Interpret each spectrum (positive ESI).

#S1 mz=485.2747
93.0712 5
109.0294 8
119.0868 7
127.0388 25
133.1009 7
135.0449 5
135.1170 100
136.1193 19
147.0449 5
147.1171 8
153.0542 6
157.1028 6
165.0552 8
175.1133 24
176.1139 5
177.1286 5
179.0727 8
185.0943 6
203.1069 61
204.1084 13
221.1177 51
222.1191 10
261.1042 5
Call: Low-mass fragments fit 153.0542 C8H9O3+, 147.1171 C11H15+, 135.1170 C10H15+, 133.1009 C10H13+, 127.0388 C6H7O3+. Retention 6.4 min.

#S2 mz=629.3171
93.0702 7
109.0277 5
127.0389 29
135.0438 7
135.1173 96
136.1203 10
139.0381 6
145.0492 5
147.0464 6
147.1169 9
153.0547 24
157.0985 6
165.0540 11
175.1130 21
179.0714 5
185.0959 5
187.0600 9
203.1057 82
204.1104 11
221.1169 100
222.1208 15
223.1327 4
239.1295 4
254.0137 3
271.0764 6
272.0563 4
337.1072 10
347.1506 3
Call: Low-mass fragments fit 153.0547 C8H9O3+, 147.1169 C11H15+, 145.0492 C6H9O4+, 135.1173 C10H15+, 127.0389 C6H7O3+, 93.0702 C7H9+. Retention 6.5 min.

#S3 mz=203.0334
91.0561 19
119.0481 6 C8H7O+ loss of C3O3
131.0499 20 C9H7O+ loss of C2O3
132.9560 4
147.0103 3
147.0439 100 C9H7O2+ loss of C2O2
148.0469 4
159.0452 11
175.0396 4 C10H7O3+ loss of CO
203.0327 53 precursor
Call: Best ion formula, uncertain: C11H7O4+. This spectrum alone may not be enough to confirm it. Estimated probability 0.82. Retention 6.7 min.

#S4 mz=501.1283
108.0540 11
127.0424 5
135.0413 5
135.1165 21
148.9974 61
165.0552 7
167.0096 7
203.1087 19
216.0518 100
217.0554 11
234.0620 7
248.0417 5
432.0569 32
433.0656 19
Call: Neutral losses: C5H8 to 433.0656. Low-mass fragments fit 135.1165 C10H15+. Retention 6.7 min.

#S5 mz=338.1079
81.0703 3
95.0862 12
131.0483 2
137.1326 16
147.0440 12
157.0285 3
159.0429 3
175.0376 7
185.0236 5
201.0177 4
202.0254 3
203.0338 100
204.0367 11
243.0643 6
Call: Ranked ion formulas (unconfirmed): C12H20NO10+, score 0.79. Under C12H20NO10+: assigned ions: 203.0338 C11H7O4+, 147.0440 C9H7O2+, 95.0862 C7H11+. Retention 7.6 min.

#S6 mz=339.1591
81.0707 5 C6H9+
95.0860 14 C7H11+
131.0486 3
137.1325 16 C10H17+
147.0437 14 C9H7O2+
157.0282 3
159.0448 2
175.0391 7 C10H7O3+
185.0231 4
201.0183 3
202.0259 3
203.0337 100 C11H7O4+
204.0371 10
229.0493 2
243.0643 6 C14H11O4+ loss of C7H12
Call: [M+H]+ of C21H22O4; probably 8-geranyloxypsoralen, CC(C)=CCCC(C)=CCOc1c2occc2cc2ccc(=O)oc12 or a near isomer. Estimated probability 0.71. Retention 7.7 min.
Structure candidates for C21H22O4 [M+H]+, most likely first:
  8-geranyloxypsoralen, CC(C)=CCCC(C)=CCOc1c2occc2cc2ccc(=O)oc12 (0.26)
  CC1=C(COc2c3occc3cc3ccc(=O)oc23)CC(C)(C)CC1 (0.08)
  other (0.66)

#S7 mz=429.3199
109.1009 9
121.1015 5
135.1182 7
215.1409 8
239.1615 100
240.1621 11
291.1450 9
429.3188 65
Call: Low-mass fragments fit 121.1015 C9H13+, 109.1009 C8H13+. Retention 7.9 min.

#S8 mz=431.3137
109.1020 3
139.1125 3
215.1397 6 C13H20NaO+
239.1614 100 C12H24NaO3+
240.1638 13
241.1663 3
273.1343 7
291.1487 10
429.3196 13
431.3125 93 precursor
Call: Best ion formula, uncertain: C25H44NaO4+. Another ion of the same compound would help confirm this. Estimated probability 0.83. Retention 7.9 min.

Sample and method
Source given for the study: food metagenome
MS platform: maXis
Preparation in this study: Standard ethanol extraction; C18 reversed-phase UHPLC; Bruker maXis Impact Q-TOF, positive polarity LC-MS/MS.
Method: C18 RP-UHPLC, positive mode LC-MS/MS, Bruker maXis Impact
Material: lemon peel
Extract: ethanol
Title: GFOP - Food - Plate2 fruit vegetable
